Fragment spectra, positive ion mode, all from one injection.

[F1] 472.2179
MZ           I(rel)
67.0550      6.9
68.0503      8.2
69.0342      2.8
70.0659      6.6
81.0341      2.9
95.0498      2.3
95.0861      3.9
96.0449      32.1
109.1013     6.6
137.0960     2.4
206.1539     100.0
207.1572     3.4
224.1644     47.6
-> Ion formula probably C22H34NO10+. CE 27.5.
Assigned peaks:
  67.0550: C5H7+
  68.0503: C4H6N+
  70.0659: C4H8N+
  96.0449: C5H6NO+
  109.1013: C8H13+
  206.1539: C13H20NO+
  224.1644: C13H22NO2+

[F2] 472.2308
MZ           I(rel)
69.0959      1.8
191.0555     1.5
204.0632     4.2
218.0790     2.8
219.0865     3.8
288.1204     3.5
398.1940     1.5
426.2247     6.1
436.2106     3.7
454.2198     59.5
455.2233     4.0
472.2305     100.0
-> Ion formula probably C24H35NNaO7+. CE 27.5.
Assigned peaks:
  204.0632: C9H11NNaO3+
  218.0790: C10H13NNaO3+
  219.0865: C9H15O6+
  288.1204: C14H19NNaO4+
  426.2247: C23H33NNaO5+ (loss of CH2O2)
  454.2198: C24H33NNaO6+ (loss of H2O)
  472.2305: C24H35NNaO7+ precursor

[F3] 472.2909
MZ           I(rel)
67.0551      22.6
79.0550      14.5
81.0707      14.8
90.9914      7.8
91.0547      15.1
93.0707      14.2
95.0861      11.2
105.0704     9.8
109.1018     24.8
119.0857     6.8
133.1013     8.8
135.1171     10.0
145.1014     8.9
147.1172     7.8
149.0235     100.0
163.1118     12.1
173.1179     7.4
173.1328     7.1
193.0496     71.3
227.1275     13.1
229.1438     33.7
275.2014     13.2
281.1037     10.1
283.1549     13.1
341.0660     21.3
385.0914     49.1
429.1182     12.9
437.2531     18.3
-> Ion formula probably C24H42NO8+. CE 27.5.
Assigned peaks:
  67.0551: C5H7+
  79.0550: C6H7+
  81.0707: C6H9+
  91.0547: C7H7+
  93.0707: C7H9+
  95.0861: C7H11+
  105.0704: C8H9+
  109.1018: C8H13+
  119.0857: C9H11+
  133.1013: C10H13+
  135.1171: C10H15+
  145.1014: C11H13+
  147.1172: C11H15+
  149.0235: C8H5O3+
  163.1118: C11H15O+
  173.1179: C9H17O3+
  173.1328: C13H17+
  193.0496: C10H9O4+
  227.1275: C12H19O4+
  229.1438: C12H21O4+
  275.2014: C18H27O2+
  283.1549: C15H23O5+
  437.2531: C24H37O7+ (loss of H2O + NH3)

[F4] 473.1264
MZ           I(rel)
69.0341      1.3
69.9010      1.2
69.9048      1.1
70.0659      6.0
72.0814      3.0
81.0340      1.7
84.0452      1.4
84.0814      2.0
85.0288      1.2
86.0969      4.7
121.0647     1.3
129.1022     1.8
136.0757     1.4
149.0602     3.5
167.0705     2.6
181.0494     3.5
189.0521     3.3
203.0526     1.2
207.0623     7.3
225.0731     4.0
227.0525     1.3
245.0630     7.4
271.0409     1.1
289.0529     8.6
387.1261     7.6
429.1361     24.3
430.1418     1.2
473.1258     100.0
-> Neutral losses: CO2 to 429.1361, C3H2O3 to 387.1261. Low-mass fragments fit 136.0757 C8H10NO+, 129.1022 C6H13N2O+, 121.0647 C8H9O+, 86.0969 C5H12N+, 84.0814 C5H10N+, 81.0340 C5H5O+, 72.0814 C4H10N+, 69.0341 C4H5O+. Formula: undetermined. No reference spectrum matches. CE 27.5.

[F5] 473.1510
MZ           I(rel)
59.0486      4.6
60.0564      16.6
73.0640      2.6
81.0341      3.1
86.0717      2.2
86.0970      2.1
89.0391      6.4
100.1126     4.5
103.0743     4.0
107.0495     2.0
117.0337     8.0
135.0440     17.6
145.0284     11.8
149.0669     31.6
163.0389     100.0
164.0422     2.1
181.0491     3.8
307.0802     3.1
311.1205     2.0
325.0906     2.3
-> Low-mass fragments fit 89.0391 C7H5+. Candidate ion formulas, none certain: C18H25N4O11+ (score 0.14, explains 86%). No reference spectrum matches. CE 27.5.

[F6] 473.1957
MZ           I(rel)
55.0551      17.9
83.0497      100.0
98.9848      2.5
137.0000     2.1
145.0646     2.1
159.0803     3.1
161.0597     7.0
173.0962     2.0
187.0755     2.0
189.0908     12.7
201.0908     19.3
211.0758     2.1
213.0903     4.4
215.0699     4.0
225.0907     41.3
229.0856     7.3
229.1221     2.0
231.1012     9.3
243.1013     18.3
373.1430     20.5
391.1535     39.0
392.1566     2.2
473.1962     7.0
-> Ion formula probably C29H29O6+. CE 27.5.
Assigned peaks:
  55.0551: C4H7+
  83.0497: C5H7O+
  161.0597: C10H9O2+
  189.0908: C12H13O2+
  201.0908: C13H13O2+
  215.0699: C13H11O3+
  225.0907: C15H13O2+
  229.0856: C14H13O3+
  231.1012: C14H15O3+
  243.1013: C15H15O3+
  373.1430: C24H21O4+
  391.1535: C24H23O5+ (loss of C5H6O)
  473.1962: C29H29O6+ precursor

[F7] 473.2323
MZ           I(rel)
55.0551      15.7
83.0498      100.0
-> Candidate ion formulas, none certain: C30H33O5+ (score 0.69, explains 67%). Top candidate: [M+H]+ of C30H32O5. If C30H33O5+: fragment formulas: 83.0498 C5H7O+, 55.0551 C4H7+. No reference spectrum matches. CE 27.5.

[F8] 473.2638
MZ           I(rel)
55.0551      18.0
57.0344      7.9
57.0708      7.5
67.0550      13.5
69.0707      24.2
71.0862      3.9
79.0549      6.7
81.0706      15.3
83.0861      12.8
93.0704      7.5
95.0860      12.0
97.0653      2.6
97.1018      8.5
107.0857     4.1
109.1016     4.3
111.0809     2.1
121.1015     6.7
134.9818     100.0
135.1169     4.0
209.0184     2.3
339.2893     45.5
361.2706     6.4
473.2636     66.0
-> [M+Na]+ of C22H43O7P; a weak lead is CCCCCCCCC=CCCCCCCCC(=O)OCC(O)COP(=O)(O)OC or something close to it. Likely class: Glycerophospholipids. CE 27.5.
Assigned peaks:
  55.0551: C4H7+
  57.0344: C3H5O+
  57.0708: C4H9+
  67.0550: C5H7+
  69.0707: C5H9+
  79.0549: C6H7+
  81.0706: C6H9+
  83.0861: C6H11+
  93.0704: C7H9+
  95.0860: C7H11+
  97.1018: C7H13+
  107.0857: C8H11+
  109.1016: C8H13+
  121.1015: C9H13+
  134.9818: CH5NaO4P+
  135.1169: C10H15+
  339.2893: C21H39O3+
  361.2706: C21H38NaO3+
  473.2636: C22H43NaO7P+ precursor
Candidates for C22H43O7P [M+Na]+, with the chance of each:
  CCCCCCCCC=CCCCCCCCC(=O)OCC(O)COP(=O)(O)OC (0.36)
  CCCCCCCCC=CCCCCCCCC(=O)OC(CO)COP(=O)(O)OC (0.16)
  something else (0.48)

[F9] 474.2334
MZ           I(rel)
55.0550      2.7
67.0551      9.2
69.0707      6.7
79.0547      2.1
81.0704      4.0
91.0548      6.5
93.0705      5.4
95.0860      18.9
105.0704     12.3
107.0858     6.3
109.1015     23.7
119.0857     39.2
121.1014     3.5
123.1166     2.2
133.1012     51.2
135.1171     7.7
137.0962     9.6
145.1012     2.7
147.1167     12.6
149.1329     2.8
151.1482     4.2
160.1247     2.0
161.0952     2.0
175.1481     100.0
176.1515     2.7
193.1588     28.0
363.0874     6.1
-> Ion C22H36NO10+, likely [M+NH4]+ of C22H32O10; structure open. CE 27.5.
Assigned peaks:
  67.0551: C5H7+
  69.0707: C5H9+
  81.0704: C6H9+
  91.0548: C7H7+
  93.0705: C7H9+
  95.0860: C7H11+
  105.0704: C8H9+
  107.0858: C8H11+
  109.1015: C8H13+
  119.0857: C9H11+
  133.1012: C10H13+
  135.1171: C10H15+
  137.0962: C9H13O+
  147.1167: C11H15+
  151.1482: C11H19+
  175.1481: C13H19+
  193.1588: C13H21O+

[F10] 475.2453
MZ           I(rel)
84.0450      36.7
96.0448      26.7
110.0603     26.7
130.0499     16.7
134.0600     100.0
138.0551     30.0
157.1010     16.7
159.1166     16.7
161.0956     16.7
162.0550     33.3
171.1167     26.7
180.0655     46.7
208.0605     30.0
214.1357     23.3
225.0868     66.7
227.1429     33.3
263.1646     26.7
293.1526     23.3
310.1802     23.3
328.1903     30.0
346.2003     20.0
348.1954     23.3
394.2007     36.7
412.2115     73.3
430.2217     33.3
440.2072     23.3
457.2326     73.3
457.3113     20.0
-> Low-mass fragments fit 171.1167 C13H15+, 159.1166 C12H15+, 157.1010 C12H13+, 138.0551 C7H8NO2+, 130.0499 C5H8NO3+, 110.0603 C6H8NO+, 96.0448 C5H6NO+, 84.0450 C4H6NO+. Candidate ion formulas, none certain: C25H35N2O7+ (score 0.23, explains 96%). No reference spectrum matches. CE 27.5.

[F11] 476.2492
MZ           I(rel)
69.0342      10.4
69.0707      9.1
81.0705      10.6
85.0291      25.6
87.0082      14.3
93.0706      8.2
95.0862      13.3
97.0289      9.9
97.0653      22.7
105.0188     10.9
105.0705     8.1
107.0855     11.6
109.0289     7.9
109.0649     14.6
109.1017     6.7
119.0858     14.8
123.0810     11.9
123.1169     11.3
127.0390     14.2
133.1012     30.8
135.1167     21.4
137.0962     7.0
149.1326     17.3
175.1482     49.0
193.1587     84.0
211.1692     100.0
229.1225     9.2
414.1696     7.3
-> [M+NH4]+ of C22H34O10; a weak lead is CC1=CC(=O)CC(C)(C)C1CCC(C)OC1OC(COC(=O)CC(=O)O)C(O)C(O)C1O or something close to it. CE 27.5.
Assigned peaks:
  69.0342: C4H5O+
  69.0707: C5H9+
  81.0705: C6H9+
  85.0291: C4H5O2+
  87.0082: C3H3O3+
  93.0706: C7H9+
  95.0862: C7H11+
  97.0289: C5H5O2+
  97.0653: C6H9O+
  105.0188: C3H5O4+
  105.0705: C8H9+
  107.0855: C8H11+
  109.0289: C6H5O2+
  109.0649: C7H9O+
  109.1017: C8H13+
  119.0858: C9H11+
  123.0810: C8H11O+
  123.1169: C9H15+
  127.0390: C6H7O3+
  133.1012: C10H13+
  135.1167: C10H15+
  137.0962: C9H13O+
  149.1326: C11H17+
  175.1482: C13H19+
  193.1587: C13H21O+
  211.1692: C13H23O2+
  229.1225: C15H17O2+
Candidates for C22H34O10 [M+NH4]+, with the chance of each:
  CC1=CC(=O)CC(C)(C)C1CCC(C)OC1OC(COC(=O)CC(=O)O)C(O)C(O)C1O (0.35)
  something else (0.65)

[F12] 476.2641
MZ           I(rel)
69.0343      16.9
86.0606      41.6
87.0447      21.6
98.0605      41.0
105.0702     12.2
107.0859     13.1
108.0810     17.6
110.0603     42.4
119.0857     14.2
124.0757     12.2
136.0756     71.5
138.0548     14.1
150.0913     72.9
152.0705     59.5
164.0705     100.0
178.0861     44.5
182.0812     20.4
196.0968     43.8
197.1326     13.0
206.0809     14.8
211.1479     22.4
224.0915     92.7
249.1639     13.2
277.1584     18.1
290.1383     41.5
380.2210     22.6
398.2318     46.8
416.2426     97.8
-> Ion formula probably C26H38NO7+. CE 27.5.
Assigned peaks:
  69.0343: C4H5O+
  86.0606: C4H8NO+
  87.0447: C4H7O2+
  98.0605: C5H8NO+
  105.0702: C8H9+
  107.0859: C8H11+
  108.0810: C7H10N+
  110.0603: C6H8NO+
  119.0857: C9H11+
  124.0757: C7H10NO+
  136.0756: C8H10NO+
  138.0548: C7H8NO2+
  150.0913: C9H12NO+
  152.0705: C8H10NO2+
  164.0705: C9H10NO2+
  178.0861: C10H12NO2+
  182.0812: C9H12NO3+
  196.0968: C10H14NO3+
  197.1326: C15H17+
  206.0809: C11H12NO3+
  211.1479: C16H19+
  224.0915: C11H14NO4+
  249.1639: C19H21+
  290.1383: C16H20NO4+
  380.2210: C21H32O6+•
  398.2318: C21H34O7+•
  416.2426: C24H34NO5+ (loss of C2H4O2)

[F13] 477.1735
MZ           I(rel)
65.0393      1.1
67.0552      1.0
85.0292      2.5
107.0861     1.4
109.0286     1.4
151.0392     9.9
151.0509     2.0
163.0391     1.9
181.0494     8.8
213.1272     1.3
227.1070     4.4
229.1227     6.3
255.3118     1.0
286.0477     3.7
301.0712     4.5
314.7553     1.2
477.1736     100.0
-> Low-mass fragments fit 109.0286 C6H5O2+, 107.0861 C8H11+. Formula: undetermined. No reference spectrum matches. CE 27.5.

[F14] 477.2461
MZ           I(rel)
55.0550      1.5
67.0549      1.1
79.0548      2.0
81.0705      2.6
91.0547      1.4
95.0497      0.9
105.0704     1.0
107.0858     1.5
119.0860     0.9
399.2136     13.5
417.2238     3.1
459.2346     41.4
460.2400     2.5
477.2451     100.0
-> Ion formula probably C24H38NaO8+. CE 27.5.
Assigned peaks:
  79.0548: C6H7+
  81.0705: C6H9+
  399.2136: C22H32NaO5+ (loss of C2H6O3)
  459.2346: C24H36NaO7+ (loss of H2O)
  477.2451: C24H38NaO8+ precursor

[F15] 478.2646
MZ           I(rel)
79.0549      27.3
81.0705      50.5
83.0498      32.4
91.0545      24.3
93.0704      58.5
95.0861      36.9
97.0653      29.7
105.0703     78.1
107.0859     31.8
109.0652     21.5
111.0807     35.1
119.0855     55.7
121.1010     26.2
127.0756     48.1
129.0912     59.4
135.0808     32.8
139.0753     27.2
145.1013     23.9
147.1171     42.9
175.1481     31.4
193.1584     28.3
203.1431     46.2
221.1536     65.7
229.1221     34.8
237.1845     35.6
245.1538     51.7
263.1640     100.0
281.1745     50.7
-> Ion formula probably C22H40NO10+. CE 27.5.
Assigned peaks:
  79.0549: C6H7+
  81.0705: C6H9+
  83.0498: C5H7O+
  91.0545: C7H7+
  93.0704: C7H9+
  95.0861: C7H11+
  97.0653: C6H9O+
  105.0703: C8H9+
  107.0859: C8H11+
  109.0652: C7H9O+
  111.0807: C7H11O+
  119.0855: C9H11+
  121.1010: C9H13+
  127.0756: C7H11O2+
  129.0912: C7H13O2+
  135.0808: C9H11O+
  139.0753: C8H11O2+
  145.1013: C11H13+
  147.1171: C11H15+
  175.1481: C13H19+
  193.1584: C13H21O+
  203.1431: C14H19O+
  221.1536: C14H21O2+
  229.1221: C15H17O2+
  237.1845: C15H25O2+
  245.1538: C16H21O2+
  281.1745: C16H25O4+

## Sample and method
Study organism: Leonurus japonicus
MS platform: Q Exactive
Data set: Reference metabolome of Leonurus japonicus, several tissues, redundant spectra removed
